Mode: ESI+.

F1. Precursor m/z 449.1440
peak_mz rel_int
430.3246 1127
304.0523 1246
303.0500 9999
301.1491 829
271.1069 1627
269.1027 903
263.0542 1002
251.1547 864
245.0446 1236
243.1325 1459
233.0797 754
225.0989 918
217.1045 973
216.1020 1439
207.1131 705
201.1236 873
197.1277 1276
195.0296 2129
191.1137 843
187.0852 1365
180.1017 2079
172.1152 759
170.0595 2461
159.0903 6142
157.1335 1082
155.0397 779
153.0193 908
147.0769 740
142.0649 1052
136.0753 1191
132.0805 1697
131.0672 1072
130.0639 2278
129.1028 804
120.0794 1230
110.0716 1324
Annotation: Low-mass fragments fit 142.0649 C10H8N+, 132.0805 C9H10N+, 129.1028 C6H13N2O+. No formula scored well. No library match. RT = 269 s

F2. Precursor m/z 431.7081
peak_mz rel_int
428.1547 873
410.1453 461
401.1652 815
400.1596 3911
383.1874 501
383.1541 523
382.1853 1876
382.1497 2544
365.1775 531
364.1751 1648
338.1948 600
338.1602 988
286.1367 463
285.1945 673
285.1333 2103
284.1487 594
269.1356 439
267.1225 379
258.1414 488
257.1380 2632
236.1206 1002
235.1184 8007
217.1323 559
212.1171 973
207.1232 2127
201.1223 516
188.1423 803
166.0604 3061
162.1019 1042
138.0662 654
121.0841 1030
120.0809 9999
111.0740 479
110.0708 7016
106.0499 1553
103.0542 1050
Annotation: Low-mass fragments fit 120.0809 C8H10N+, 106.0499 C3H8NO3+, 103.0542 C8H7+. No formula scored well. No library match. RT = 270 s

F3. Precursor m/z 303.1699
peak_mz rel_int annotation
272.2123 705
258.1092 739
243.1107 824 C14H15N2O2+ (C3H8O lost)
235.1089 858 C12H15N2O3+ (C5H8 lost)
229.1300 637
213.1051 671
207.0276 705
193.1203 917
191.0597 739
188.0293 858
187.0929 629
182.1961 629
181.1039 1138
180.1347 1028
180.1017 9999 C10H14NO2+ (C7H9NO lost)
177.0547 901 C10H9O3+ (C7H14N2 lost)
176.0985 807
170.0788 969
166.0830 696
165.0543 1036 C9H9O3+ (C8H14N2 lost)
164.0689 807
156.0468 722
155.0401 620
154.0193 901
153.0160 1418
147.1146 739
144.0799 824 C10H10N+ (C7H13NO3 lost)
138.0898 2641
134.0969 867 C9H12N+ (C8H11NO3 lost)
133.0998 951 C10H13+ (C7H10N2O3 lost)
124.0749 2888 C7H10NO+ (C10H13NO2 lost)
121.0880 850
120.0810 1673 C8H10N+ (C9H13NO3 lost)
101.0726 680
80.0812 688
76.0492 654
Annotation: Ion formula probably C17H23N2O3+. RT = 270 s

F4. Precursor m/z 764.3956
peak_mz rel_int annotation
764.3921 889 C39H54N7O9+ (precursor)
567.2615 959
566.2594 2641
459.2583 470
447.2036 526
405.2034 368
404.1986 2269
403.1965 9999
388.1870 495
385.1848 1334
362.2072 544
341.1774 309
317.1847 322
307.1472 489
306.1443 2156
296.1959 306
289.1177 1401
288.1351 314
285.1411 923
284.1388 4968 C16H18N3O2+
261.1212 1075
257.1466 746
256.1438 3640 C15H18N3O+
233.1274 881 C13H17N2O2+
229.1537 411 C11H21N2O3+
199.1437 2512 C10H19N2O2+
187.1437 299
187.0842 304
171.1480 1122 C9H19N2O+
171.0778 289
159.0908 1214 C10H11N2+
147.0764 375
136.0755 2627 C8H10NO+
130.0603 299
125.0704 632 C6H9N2O+
120.0786 513
Annotation: [M+H]+ of C39H53N7O9; probably CC(C)C(N)C(=O)NC(C(=O)NC(Cc1ccc(O)cc1)C(=O)N1CCCC1C(=O)NC(Cc1c[nH]c2ccccc12)C(=O)NC(C(=O)O)C(C)O)C(C)C or a near isomer. Likely class: Polypeptides. RT = 274 s.
Candidates for C39H53N7O9 [M+H]+, with the chance of each: 73% CC(C)C(N)C(=O)NC(C(=O)NC(Cc1ccc(O)cc1)C(=O)N1CCCC1C(=O)NC(Cc1c[nH]c2ccccc12)C(=O)NC(C(=O)O)C(C)O)C(C)C; 27% something else

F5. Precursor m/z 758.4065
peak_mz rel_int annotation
758.4103 897 C37H56N7O10+ (precursor)
590.3038 416
589.3013 1633
588.3011 3110
492.2418 420
491.2481 1070
450.1519 699
415.2303 608
387.2394 552
384.1933 396
346.1821 327
345.1819 1514
344.1806 9999
341.1767 420
327.1685 355
326.1717 1154
320.1588 407 C16H22N3O4+
316.1649 392
269.1666 414
268.1639 1111 C13H22N3O3+
247.1266 461
246.1326 453
245.1280 1560 C14H17N2O2+
229.1538 710 C11H21N2O3+
229.1174 1196 C10H17N2O4+
228.1072 431
227.1011 3203
217.1326 2131 C13H17N2O+
212.1030 440 C9H14N3O3+
199.1077 1050 C9H15N2O3+
197.1273 340
187.1455 349
173.1292 379
156.0752 331
120.0800 836 C8H10N+
110.0688 409
Annotation: Likely formula C37H55N7O10 ([M+H]+, ion C37H56N7O10+). Likely class: Carboxylic acids and derivatives. RT = 274 s.
Candidates for C37H55N7O10 [M+H]+, with the chance of each: 22% CC(NC(=O)C(N)C(C)C)C(=O)N1CCCC1C(=O)NC(Cc1ccccc1)C(=O)N1CCCC1C(=O)NC(CCC(=O)O)C(=O)NC(C(=O)O)C(C)C (in silico); 78% something else

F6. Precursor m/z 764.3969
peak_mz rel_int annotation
764.4000 1354 C39H54N7O9+ (precursor)
567.2651 1013
566.2611 3928 C29H36N5O7+ (C10H18N2O2 lost)
405.1968 1354
404.2019 2103
403.1970 9999
385.1831 2049
357.1761 1028 C15H25N4O6+
343.1588 936
307.1453 1539
306.1440 3713
302.1499 982 C16H20N3O3+
301.1512 1199 C12H21N4O5+
285.1393 1500
284.1378 7441 C16H18N3O2+
261.1212 1725
256.1426 3867
244.1243 1778 C5H18N5O6+
229.1545 6030 C11H21N2O3+
226.1191 1052 C10H16N3O3+
201.1257 1199
201.0885 1005 C9H9N6+
199.1437 1694 C10H19N2O2+
187.1448 1400 C9H19N2O2+
180.0983 1098
175.1147 951
173.1266 1732
173.0920 1137 C7H13N2O3+
171.1503 2683
159.0919 1391 C10H11N2+
155.0804 1284 C7H11N2O2+
137.0766 905
136.0756 2367 C8H10NO+
129.1017 1755 C6H13N2O+
127.0342 889
120.0783 1461
Annotation: [M+H]+ of C39H53N7O9; a weak lead is CC(C)C(N)C(=O)NC(C(=O)NC(Cc1ccc(O)cc1)C(=O)N1CCCC1C(=O)NC(Cc1c[nH]c2ccccc12)C(=O)NC(C(=O)O)C(C)O)C(C)C or something close to it. RT = 275 s.
Candidates, with the chance of each: 40% CC(C)C(N)C(=O)NC(C(=O)NC(Cc1ccc(O)cc1)C(=O)N1CCCC1C(=O)NC(Cc1c[nH]c2ccccc12)C(=O)NC(C(=O)O)C(C)O)C(C)C as [M+H]+; 4% CC(NC(=O)C(NC(=O)C(Cc1ccccc1)NC(=O)C(NC(=O)C(Cc1ccc(O)cc1)NC(=O)C(N)Cc1ccccc1)C(C)C)C(C)O)C(=O)O as [M+NH4]+; 56% something else

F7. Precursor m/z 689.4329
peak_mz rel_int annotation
689.4316 1997 C34H57N8O7+ (precursor)
462.2874 491
461.2847 1346
440.2926 555
439.2884 2082
433.2941 405
344.1821 421
342.2399 459
330.1715 365
308.1964 485 C16H26N3O3+
252.1524 824
251.1501 4399
231.1623 485
230.1575 1733
229.1877 501 C8H21N8+
229.1539 9999 C11H21N2O3+
228.1344 557 C10H18N3O3+
227.1088 549
226.1147 371
224.1572 491
223.1562 3352
217.0838 395
211.1442 1400 C11H19N2O2+
206.1325 512
201.1213 485
200.1400 360
185.0909 381
183.1491 1101 C10H19N2O+
178.1328 848 C10H16N3+
171.1079 427
156.0794 371
147.1168 365
138.0672 779
136.0760 424 C8H10NO+
112.0851 405
110.0707 1979 C5H8N3+
Annotation: Likely formula C34H56N8O7 ([M+H]+, ion C34H57N8O7+). RT = 277 s.
Candidates for C34H56N8O7 [M+H]+, with the chance of each: 28% CC(C)CC(NC(=O)C1CCCN1C(=O)C(CC(C)C)NC(=O)C1CCCN1C(=O)C(CC(C)C)NC(=O)C(N)Cc1cnc[nH]1)C(=O)O; 72% something else

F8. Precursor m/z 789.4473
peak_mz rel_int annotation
789.4468 2607 C38H61N8O10+ (precursor)
771.4401 1278 C38H59N8O9+ (H2O lost)
576.3187 1950
575.3160 6035
558.2915 2086 C28H40N5O7+
557.3076 1688
547.3231 1832
530.3010 1121
501.2447 2450
462.2372 1160
412.2536 4321
412.1938 1561
395.2290 3369
394.2427 2065
384.2604 2264
379.2016 1219
378.2010 2827
367.2332 4016
366.2468 1193
299.1689 5644
292.1271 1345
284.1390 1456 C16H18N3O2+
282.1427 1655
281.1619 1451
256.1420 1448
242.1492 2077 C11H20N3O3+
225.1217 1354
218.1128 1448 C8H16N3O4+
216.1407 1396
215.1382 9999 C10H19N2O3+
214.1538 3486 C10H20N3O2+
197.1284 1743 C10H17N2O2+
196.1408 1324 C5H18N5O3+
143.1158 1172
136.0744 3508
120.0808 1138 C8H10N+
Annotation: Likely formula C38H60N8O10 ([M+H]+, ion C38H61N8O10+). RT = 278 s

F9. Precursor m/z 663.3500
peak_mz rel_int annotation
466.2151 360
465.2121 1454 C25H29N4O5+ (C10H18N2O2 lost)
304.1552 221
303.1525 1593
302.1500 9999 C16H20N3O3+
261.1223 439 C14H17N2O3+
233.1274 427 C13H17N2O2+
205.0965 850 C11H13N2O2+
199.1439 1276 C10H19N2O2+
188.0699 543 C11H10NO2+
171.1487 1051 C9H19N2O+
136.0755 1565 C8H10NO+
Annotation: [M+H]+ of C35H46N6O7; probably Tynorphin, CC(C)C(N)C(=O)NC(C(=O)NC(Cc1ccc(O)cc1)C(=O)N1CCCC1C(=O)NC(Cc1c[nH]c2ccccc12)C(=O)O)C(C)C or a near isomer. RT = 283 s.
Candidates for C35H46N6O7 [M+H]+, with the chance of each: 76% Tynorphin, CC(C)C(N)C(=O)NC(C(=O)NC(Cc1ccc(O)cc1)C(=O)N1CCCC1C(=O)NC(Cc1c[nH]c2ccccc12)C(=O)O)C(C)C; 24% something else

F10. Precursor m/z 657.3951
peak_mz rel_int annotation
459.2554 533 C19H35N6O7+ (C15H18 lost)
395.2609 316
362.1981 495
361.1926 1991
360.1907 9999 C19H26N3O4+
302.1459 311
298.2101 295
296.1982 378
264.1407 859
263.1376 4240 C14H19N2O3+
226.1180 212
201.1205 220
199.1435 1465 C10H19N2O2+
197.1288 424 C10H17N2O2+
195.1116 428 C10H15N2O2+
171.1479 762
169.1314 382
167.1178 210
166.0870 212
136.0738 299
129.1012 220
126.0562 400
120.0806 466 C8H10N+
Annotation: [M+H]+ of C34H52N6O7; probably CC(C)C(N)C(=O)NC(C(=O)NC(C(=O)N1CCCC1C(=O)N1CCCC1C(=O)NC(Cc1ccccc1)C(=O)O)C(C)C)C(C)C or a near isomer. Likely class: Polypeptides. RT = 283 s.
Candidates for C34H52N6O7 [M+H]+, with the chance of each: 71% CC(C)C(N)C(=O)NC(C(=O)NC(C(=O)N1CCCC1C(=O)N1CCCC1C(=O)NC(Cc1ccccc1)C(=O)O)C(C)C)C(C)C; 29% something else

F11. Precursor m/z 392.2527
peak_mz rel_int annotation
352.1643 239
299.1327 358
288.1368 276
261.1965 205
261.1595 415 C15H21N2O2+ (C6H13NO2 lost)
247.1414 791
245.1863 937 C12H25N2O3+ (C9H9NO lost)
234.1691 239
233.1637 2932 C14H21N2O+ (C7H13NO3 lost)
230.0797 283
229.1206 216
220.1513 203
219.1475 1356 C13H19N2O+ (C8H15NO3 lost)
217.1297 203
200.1830 260
199.1795 779 C11H23N2O+ (C10H11NO3 lost)
195.0771 210
185.0565 237
166.0836 346
166.0614 224
147.0751 253
132.1040 264
130.0500 930 C5H8NO3+
121.0848 812
120.0805 9999 C8H10N+
110.0682 292
103.0531 518 C8H7+
Annotation: [M+H]+ of C21H33N3O4; a weak lead is Phe-Leu-Ile, CCC(C)C(NC(=O)C(CC(C)C)NC(=O)C(N)Cc1ccccc1)C(=O)O or something close to it. Likely class: Polypeptides. RT = 284 s

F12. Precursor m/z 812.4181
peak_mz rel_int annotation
812.4164 1075 C40H58N7O11+ (precursor)
794.4088 567 C40H56N7O10+ (H2O lost)
495.2621 366
478.2525 397
477.2466 1234
467.2636 804
466.2437 322
465.2347 1335
461.2204 315
449.2538 783
349.1919 526 C22H25N2O2+
348.1917 2138
331.1840 610
330.1803 2458 C18H24N3O3+
319.1710 1178
318.1654 9999
301.1588 318
300.1507 687
282.1427 1323
262.1629 476
261.1595 2047 C15H21N2O2+
245.1271 451 C14H17N2O2+
244.1257 408 C5H18N5O6+
235.1093 442
234.1681 490
233.1645 1359 C14H21N2O+
221.1124 1112 C8H17N2O5+
217.1313 316
207.1107 867
203.1044 399
201.1198 345
199.1066 3073 C9H15N2O3+
187.1436 410 C9H19N2O2+
173.0876 311
171.1122 881 C8H15N2O2+
120.0800 1800 C8H10N+
Annotation: Ion formula probably C40H58N7O11+. RT = 286 s.
Candidates for C40H57N7O11 [M+H]+, with the chance of each: 13% CC(C)CC(NC(=O)C(N)Cc1ccccc1)C(=O)NC(CO)C(=O)NC(Cc1ccccc1)C(=O)N1CCCC1C(=O)NC(C(=O)NC(C(=O)O)C(C)O)C(C)O (in silico); 87% something else

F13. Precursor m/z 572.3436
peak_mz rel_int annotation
572.3421 953 C30H46N5O6+ (precursor)
475.2803 748
474.2776 4201
473.2753 9999 C25H37N4O5+ (C5H9NO lost)
455.2633 403 C25H35N4O4+ (C5H11NO2 lost)
441.2489 258
378.2294 240
377.2247 801
376.2224 4121 C20H30N3O4+ (C10H16N2O2 lost)
361.1919 379
360.1919 945 C19H26N3O4+
343.1775 328
342.1812 1124 C19H24N3O3+
294.1808 613 C15H24N3O3+
280.1743 413
279.1701 2145 C15H23N2O3+
263.1390 585 C14H19N2O3+
246.1307 431
245.1277 3176 C14H17N2O2+
229.1534 387
218.1359 490
217.1330 3371 C13H17N2O+
215.1385 355
200.1403 266
198.1301 630
197.1274 5327 C10H17N2O2+
195.1130 1041 C10H15N2O2+
171.1096 273
170.1356 438
169.1329 4641 C9H17N2O+
167.1174 699 C9H15N2O+
159.0942 334
141.1367 272
126.0546 1463 C6H8NO2+
120.0807 1664 C8H10N+
98.0604 622 C5H8NO+
Annotation: [M+H]+ of C30H45N5O6; a weak lead is CC(C)CC(NC(=O)C(Cc1ccccc1)NC(=O)C1CCCN1C(=O)C1CCCN1C(=O)C(N)C(C)C)C(=O)O or something close to it. Likely class: Polypeptides. RT = 287 s.
Candidates for C30H45N5O6 [M+H]+, with the chance of each: 59% CC(C)CC(NC(=O)C(Cc1ccccc1)NC(=O)C1CCCN1C(=O)C1CCCN1C(=O)C(N)C(C)C)C(=O)O; 41% something else

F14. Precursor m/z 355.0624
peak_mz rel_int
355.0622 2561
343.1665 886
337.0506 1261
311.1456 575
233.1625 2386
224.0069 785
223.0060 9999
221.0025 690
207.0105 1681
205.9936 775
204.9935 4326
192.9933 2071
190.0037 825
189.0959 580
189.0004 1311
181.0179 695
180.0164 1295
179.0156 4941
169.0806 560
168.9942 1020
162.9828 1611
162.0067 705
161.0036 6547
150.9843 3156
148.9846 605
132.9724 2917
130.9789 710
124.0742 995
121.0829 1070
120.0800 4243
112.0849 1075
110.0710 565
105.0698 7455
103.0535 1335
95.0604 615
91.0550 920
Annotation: Precursor loses H2O to 337.0506. Low-mass fragments fit 120.0800 C8H10N+, 105.0698 C8H9+, 103.0535 C8H7+, 95.0604 C5H7N2+, 91.0550 C7H7+. No formula scored well. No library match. RT = 291 s

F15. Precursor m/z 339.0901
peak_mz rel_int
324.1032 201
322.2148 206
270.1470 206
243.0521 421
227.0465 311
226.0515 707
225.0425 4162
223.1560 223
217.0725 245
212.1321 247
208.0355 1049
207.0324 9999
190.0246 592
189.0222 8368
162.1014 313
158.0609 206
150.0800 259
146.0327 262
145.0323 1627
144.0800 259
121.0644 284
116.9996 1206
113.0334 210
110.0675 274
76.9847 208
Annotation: Likely siloxane background ion. RT = 292 s

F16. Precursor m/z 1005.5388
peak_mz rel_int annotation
1005.5378 2556 C50H73N10O12+ (precursor)
859.4609 360
794.3815 397
782.3945 271
758.4216 293
695.3181 784
694.3173 1649
572.3420 271
548.2495 361
533.2603 457
532.2568 2206
531.2561 9999
514.2432 307
513.2421 1153
475.2907 621
447.2954 619
447.2043 473
434.2037 576
409.2795 278
386.1871 388
385.1864 1401
313.2303 348
312.2274 2499 C16H30N3O3+
285.1406 470
284.1376 2441
267.2042 275
263.1372 318
256.1432 847 C15H18N3O+
248.1245 1440
235.1436 437 C13H19N2O2+
233.1269 289
230.1137 336
214.1614 302
213.1592 2135 C11H21N2O2+
185.1632 380
159.0906 345
Annotation: Ion formula probably C50H73N10O12+. RT = 293 s

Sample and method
The study covers: Homo sapiens, Rattus norvegicus
Instrument: maXis
Preparation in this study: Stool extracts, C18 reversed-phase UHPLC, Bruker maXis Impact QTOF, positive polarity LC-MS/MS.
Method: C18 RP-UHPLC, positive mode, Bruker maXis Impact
Material: stool
Data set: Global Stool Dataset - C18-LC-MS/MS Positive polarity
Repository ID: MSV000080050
